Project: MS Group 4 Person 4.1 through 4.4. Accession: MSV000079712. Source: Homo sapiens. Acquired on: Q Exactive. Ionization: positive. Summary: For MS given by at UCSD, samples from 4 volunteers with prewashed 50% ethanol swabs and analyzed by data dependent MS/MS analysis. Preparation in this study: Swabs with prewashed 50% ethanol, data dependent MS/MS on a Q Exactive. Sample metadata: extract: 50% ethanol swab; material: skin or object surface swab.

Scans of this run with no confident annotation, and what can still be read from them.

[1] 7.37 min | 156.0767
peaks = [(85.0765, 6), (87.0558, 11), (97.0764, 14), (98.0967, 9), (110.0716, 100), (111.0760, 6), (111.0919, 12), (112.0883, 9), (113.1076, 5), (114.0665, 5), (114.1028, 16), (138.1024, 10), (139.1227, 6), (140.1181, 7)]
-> Tentatively histidine, NC(Cc1c[nH]cn1)C(=O)O (C6H9N3O2, [M+H]+). Estimated probability 0.54.
Ranked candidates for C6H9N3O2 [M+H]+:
histidine, NC(Cc1c[nH]cn1)C(=O)O, p=54%
none of these, p=46%
Peaks:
85.0765 C4H9N2+
87.0558 C3H7N2O+
97.0764 C5H9N2+
110.0716 C5H8N3+
114.0665 C4H8N3O+

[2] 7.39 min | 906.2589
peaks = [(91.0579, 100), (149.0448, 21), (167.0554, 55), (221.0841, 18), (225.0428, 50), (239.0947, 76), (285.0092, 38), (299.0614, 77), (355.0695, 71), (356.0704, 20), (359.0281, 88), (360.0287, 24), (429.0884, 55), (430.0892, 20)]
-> Reads as siloxane background ion. Estimated probability 0.95.

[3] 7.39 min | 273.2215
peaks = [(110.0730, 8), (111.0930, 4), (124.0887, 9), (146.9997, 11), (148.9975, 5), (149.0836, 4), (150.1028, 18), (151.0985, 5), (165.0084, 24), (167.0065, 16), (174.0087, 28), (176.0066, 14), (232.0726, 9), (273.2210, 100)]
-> No formula scored well. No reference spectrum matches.

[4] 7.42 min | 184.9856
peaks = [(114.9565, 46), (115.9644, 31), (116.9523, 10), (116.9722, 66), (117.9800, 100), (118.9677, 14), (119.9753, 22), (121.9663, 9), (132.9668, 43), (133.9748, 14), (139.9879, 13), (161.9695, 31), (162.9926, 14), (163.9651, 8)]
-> Reads as inorganic or metal-containing ion. Estimated probability 0.80.

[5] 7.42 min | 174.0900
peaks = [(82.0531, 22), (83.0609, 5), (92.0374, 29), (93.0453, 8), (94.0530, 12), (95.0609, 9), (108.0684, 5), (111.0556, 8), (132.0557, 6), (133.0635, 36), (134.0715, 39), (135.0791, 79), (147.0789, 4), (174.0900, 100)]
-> Small ions: 134.0715 C7H8N3+, 132.0557 C7H6N3+, 95.0609 C5H7N2+. No formula scored well. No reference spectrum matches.

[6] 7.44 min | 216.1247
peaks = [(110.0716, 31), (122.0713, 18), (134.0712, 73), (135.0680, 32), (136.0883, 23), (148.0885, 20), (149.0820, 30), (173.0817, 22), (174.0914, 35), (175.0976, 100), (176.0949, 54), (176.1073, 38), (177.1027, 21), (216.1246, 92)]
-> Ion formula probably C11H14N5+. This spectrum alone may not be enough to confirm it. Estimated probability 0.78.
Peaks:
110.0716 C5H8N3+
122.0713 C6H8N3+
134.0712 C7H8N3+
149.0820 C7H9N4+
173.0817 C9H9N4+
174.0914 C9H10N4+•
175.0976 C9H11N4+
216.1246 C11H14N5+ precursor

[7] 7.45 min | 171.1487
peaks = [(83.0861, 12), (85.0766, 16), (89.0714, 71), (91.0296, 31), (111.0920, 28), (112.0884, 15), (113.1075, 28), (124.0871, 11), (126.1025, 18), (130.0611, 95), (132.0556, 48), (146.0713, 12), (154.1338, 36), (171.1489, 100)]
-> Small ions: 126.1025 C6H12N3+, 113.1075 C6H13N2+, 111.0920 C6H11N2+, 89.0714 C3H9N2O+, 85.0766 C4H9N2+, 83.0861 C6H11+. No formula scored well. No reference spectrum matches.

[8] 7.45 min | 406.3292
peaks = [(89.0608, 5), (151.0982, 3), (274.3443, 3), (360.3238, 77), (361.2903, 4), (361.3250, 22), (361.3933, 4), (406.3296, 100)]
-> Ion formula probably C23H45NNaO3+. This scan alone may not settle the call. Estimated probability 0.86.
Ranked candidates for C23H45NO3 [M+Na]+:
11-(dodecanoylamino)undecanoic acid, CCCCCCCCCCCC(=O)NCCCCCCCCCCC(=O)O, p=7%
Serinolamide A, CCCCCCCCCCCCCC=CCCC(=O)N(C)C(CO)COC, p=4%
none of these, p=89%
Peaks:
360.3238 C22H43NNaO+
406.3296 C23H45NNaO3+ precursor

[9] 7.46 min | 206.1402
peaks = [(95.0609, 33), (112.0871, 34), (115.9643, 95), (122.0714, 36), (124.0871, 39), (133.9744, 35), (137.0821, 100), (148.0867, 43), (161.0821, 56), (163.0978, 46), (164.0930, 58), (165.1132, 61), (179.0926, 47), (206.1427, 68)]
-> Mass differences fit C3H6 to 164.0930, C2H7N to 161.0821. Small ions: 148.0867 C8H10N3+, 124.0871 C6H10N3+, 122.0714 C6H8N3+, 112.0871 C5H10N3+, 95.0609 C5H7N2+. No formula scored well. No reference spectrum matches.

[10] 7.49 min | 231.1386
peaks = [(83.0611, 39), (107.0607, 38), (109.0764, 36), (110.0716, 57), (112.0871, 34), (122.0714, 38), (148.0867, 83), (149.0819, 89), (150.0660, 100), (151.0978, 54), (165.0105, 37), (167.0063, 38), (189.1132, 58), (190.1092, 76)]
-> Small ions: 112.0871 C5H10N3+, 110.0716 C5H8N3+, 109.0764 C6H9N2+, 83.0611 C4H7N2+. Commonly read as 110.0716 (histidine immonium), though other structures fit. No formula scored well. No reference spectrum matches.

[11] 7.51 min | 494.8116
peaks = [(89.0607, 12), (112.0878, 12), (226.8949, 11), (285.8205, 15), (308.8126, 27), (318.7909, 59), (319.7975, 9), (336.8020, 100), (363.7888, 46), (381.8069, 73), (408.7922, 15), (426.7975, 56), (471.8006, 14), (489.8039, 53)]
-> Reads as inorganic or metal-containing ion. Estimated probability 0.80.

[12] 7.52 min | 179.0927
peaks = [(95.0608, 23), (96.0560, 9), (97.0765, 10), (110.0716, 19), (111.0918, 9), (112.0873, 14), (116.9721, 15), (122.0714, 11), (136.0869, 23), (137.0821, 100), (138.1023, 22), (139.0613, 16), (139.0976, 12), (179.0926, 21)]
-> Ion C8H11N4O+, likely [M+H]+ of C8H10N4O; structure open. Estimated probability 0.83.
Peaks:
95.0608 C5H7N2+
96.0560 C4H6N3+
97.0765 C5H9N2+
110.0716 C5H8N3+
111.0918 C6H11N2+
112.0873 C5H10N3+
122.0714 C6H8N3+
136.0869 C7H10N3+
137.0821 C6H9N4+
139.0613 C5H7N4O+
179.0926 C8H11N4O+ precursor

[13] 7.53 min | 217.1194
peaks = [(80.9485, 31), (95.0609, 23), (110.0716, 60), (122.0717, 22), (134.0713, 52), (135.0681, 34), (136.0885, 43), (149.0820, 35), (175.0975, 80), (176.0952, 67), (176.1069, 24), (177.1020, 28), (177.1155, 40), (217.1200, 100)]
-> Ion formula probably C10H13N6+. This spectrum alone may not be enough to confirm it.

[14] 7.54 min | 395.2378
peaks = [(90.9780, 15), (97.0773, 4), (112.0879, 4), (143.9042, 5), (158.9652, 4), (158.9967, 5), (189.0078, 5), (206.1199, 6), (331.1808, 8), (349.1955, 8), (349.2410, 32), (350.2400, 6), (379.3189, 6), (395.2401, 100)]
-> No formula scored well. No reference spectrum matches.

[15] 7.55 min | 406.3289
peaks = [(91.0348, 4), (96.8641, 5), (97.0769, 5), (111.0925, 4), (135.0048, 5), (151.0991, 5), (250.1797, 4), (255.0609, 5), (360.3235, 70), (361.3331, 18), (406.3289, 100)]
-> Ion formula probably C23H45NNaO3+. This scan alone may not settle the call. Estimated probability 0.86.
Ranked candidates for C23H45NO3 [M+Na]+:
11-(dodecanoylamino)undecanoic acid, CCCCCCCCCCCC(=O)NCCCCCCCCCCC(=O)O, p=7%
Serinolamide A, CCCCCCCCCCCCCC=CCCC(=O)N(C)C(CO)COC, p=4%
none of these, p=89%
Peaks:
360.3235 C22H43NNaO+
406.3289 C23H45NNaO3+ precursor

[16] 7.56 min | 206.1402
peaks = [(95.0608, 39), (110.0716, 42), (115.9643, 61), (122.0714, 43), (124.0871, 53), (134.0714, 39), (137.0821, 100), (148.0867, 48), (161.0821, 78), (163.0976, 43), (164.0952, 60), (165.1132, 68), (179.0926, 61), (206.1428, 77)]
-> Mass differences fit C2H7N to 161.0821. Candidate ion formulas, none certain: C10H16N5+, score 0.84. If C10H16N5+: peaks explained: 165.1132 C8H13N4+, 163.0976 C8H11N4+, 161.0821 C8H9N4+, 148.0867 C8H10N3+, 137.0821 C6H9N4+, 134.0714 C7H8N3+, 124.0871 C6H10N3+, 122.0714 C6H8N3+, 110.0716 C5H8N3+, 95.0608 C5H7N2+. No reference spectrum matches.

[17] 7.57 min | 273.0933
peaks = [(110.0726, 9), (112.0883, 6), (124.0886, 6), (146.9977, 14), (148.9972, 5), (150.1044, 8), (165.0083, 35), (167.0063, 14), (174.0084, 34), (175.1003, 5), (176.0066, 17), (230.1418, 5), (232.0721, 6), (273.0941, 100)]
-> No formula scored well. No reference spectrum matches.

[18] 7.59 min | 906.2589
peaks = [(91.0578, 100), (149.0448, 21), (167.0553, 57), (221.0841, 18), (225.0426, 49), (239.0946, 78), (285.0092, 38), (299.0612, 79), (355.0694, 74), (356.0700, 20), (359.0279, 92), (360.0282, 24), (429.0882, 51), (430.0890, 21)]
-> Reads as siloxane background ion. Estimated probability 0.95.

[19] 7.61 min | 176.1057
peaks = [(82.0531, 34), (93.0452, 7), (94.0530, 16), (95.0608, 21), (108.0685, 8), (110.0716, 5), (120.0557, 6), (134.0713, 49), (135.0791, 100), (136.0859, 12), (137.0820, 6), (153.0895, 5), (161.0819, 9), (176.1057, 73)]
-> Small ions: 134.0713 C7H8N3+, 120.0557 C6H6N3+, 110.0716 C5H8N3+. No formula scored well. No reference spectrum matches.

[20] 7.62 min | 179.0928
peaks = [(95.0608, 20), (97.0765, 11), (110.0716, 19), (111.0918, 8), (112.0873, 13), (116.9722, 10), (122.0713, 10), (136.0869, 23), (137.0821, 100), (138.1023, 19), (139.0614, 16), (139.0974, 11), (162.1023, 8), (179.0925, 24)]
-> Ion C8H11N4O+, likely [M+H]+ of C8H10N4O; structure open. Estimated probability 0.83.
Peaks:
95.0608 C5H7N2+
97.0765 C5H9N2+
110.0716 C5H8N3+
111.0918 C6H11N2+
112.0873 C5H10N3+
122.0713 C6H8N3+
136.0869 C7H10N3+
137.0821 C6H9N4+
139.0614 C5H7N4O+
179.0925 C8H11N4O+ precursor

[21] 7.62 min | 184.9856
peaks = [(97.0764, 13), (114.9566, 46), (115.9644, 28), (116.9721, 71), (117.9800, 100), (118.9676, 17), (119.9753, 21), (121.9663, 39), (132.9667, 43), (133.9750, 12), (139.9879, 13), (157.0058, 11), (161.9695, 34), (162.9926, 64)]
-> Reads as inorganic or metal-containing ion. Estimated probability 0.80.

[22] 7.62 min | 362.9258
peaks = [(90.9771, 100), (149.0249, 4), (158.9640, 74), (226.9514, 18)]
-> Probably not a sample metabolite as such: salt cluster ion, C5H5O10Na6+. Estimated probability 0.94.

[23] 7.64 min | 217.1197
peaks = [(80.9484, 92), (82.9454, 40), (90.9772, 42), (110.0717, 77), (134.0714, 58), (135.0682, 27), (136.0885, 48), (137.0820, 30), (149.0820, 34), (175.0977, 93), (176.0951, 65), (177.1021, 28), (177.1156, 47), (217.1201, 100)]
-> Ion formula probably C10H13N6+. This spectrum alone may not be enough to confirm it.

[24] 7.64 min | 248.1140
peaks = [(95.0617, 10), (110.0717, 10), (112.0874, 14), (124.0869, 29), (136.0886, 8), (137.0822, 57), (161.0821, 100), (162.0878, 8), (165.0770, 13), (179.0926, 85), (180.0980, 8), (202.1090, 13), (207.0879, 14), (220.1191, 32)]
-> Mass differences fit CO to 220.1191, CH2O2 to 202.1090. Candidate ion formulas, none certain: C11H14N5O2+, score 0.90. The first would be C11H13N5O2 as [M+H]+. If C11H14N5O2+: fragments: 220.1191 C10H14N5O+, 207.0879 C9H11N4O2+, 202.1090 C10H12N5+, 179.0926 C8H11N4O+, 165.0770 C7H9N4O+, 161.0821 C8H9N4+, 137.0822 C6H9N4+, 124.0869 C6H10N3+, 112.0874 C5H10N3+, 110.0717 C5H8N3+. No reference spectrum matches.

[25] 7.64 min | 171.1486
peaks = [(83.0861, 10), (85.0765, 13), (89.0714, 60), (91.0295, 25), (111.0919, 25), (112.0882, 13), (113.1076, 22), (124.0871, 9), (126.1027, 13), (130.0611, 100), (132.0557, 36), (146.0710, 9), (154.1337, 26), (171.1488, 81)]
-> Small ions: 126.1027 C6H12N3+, 113.1076 C6H13N2+, 111.0919 C6H11N2+, 89.0714 C3H9N2O+, 85.0765 C4H9N2+, 83.0861 C6H11+. No formula scored well. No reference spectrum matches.

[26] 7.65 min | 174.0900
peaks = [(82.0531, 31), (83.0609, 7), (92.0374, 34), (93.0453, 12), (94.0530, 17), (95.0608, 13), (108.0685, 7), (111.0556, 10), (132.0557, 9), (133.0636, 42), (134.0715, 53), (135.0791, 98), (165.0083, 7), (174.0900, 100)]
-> Small ions: 134.0715 C7H8N3+, 132.0557 C7H6N3+. No formula scored well. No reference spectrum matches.

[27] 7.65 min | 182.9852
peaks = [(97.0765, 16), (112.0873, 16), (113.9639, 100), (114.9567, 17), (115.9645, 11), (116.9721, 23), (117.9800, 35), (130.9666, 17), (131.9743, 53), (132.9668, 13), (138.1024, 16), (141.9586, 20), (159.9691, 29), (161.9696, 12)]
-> Reads as inorganic or metal-containing ion. Estimated probability 0.80.

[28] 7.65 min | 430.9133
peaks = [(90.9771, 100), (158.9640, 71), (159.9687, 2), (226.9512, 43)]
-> Probably not a sample metabolite as such: salt cluster ion, C6H6O12Na7+. Estimated probability 0.84.

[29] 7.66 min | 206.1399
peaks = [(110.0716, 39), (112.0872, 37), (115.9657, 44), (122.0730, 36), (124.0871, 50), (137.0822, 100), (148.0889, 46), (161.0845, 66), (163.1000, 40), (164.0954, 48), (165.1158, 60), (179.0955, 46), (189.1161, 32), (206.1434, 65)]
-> Small ions: 124.0871 C6H10N3+, 112.0872 C5H10N3+, 110.0716 C5H8N3+. Commonly read as 110.0716 (histidine immonium), though other structures fit. No formula scored well. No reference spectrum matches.
